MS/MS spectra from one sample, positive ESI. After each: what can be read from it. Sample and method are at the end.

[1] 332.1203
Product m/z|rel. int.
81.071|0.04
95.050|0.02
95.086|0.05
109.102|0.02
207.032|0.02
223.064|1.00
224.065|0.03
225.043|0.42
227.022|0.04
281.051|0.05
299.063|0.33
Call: Reads as siloxane background ion. Retention time: 992 s.

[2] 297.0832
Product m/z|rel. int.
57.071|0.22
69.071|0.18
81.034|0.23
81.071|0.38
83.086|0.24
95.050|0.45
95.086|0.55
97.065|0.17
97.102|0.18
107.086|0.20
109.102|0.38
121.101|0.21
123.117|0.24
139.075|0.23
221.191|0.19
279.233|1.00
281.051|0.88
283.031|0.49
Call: By mass alone: 97.065 C6H9O+, 95.086 C7H11+, 95.050 C6H7O+, 83.086 C6H11+, 81.071 C6H9+, 81.034 C5H5O+, 69.071 C5H9+, 57.071 C4H9+. Retention time: 992 s.

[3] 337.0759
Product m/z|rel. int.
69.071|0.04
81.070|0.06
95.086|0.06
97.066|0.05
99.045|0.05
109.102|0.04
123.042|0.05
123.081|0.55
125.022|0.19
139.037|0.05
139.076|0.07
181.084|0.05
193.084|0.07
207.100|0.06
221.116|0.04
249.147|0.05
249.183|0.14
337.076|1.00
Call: By mass alone: 109.102 C8H13+, 99.045 C5H7O2+, 97.066 C6H9O+, 95.086 C7H11+, 81.070 C6H9+, 69.071 C5H9+. Retention time: 992 s.

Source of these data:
Source given for the study: C57BL/6
MS platform: Q-Exactive
Study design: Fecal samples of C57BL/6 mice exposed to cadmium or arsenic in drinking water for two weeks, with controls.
Method: nanoLC Q-Exactive positive DDA
Project: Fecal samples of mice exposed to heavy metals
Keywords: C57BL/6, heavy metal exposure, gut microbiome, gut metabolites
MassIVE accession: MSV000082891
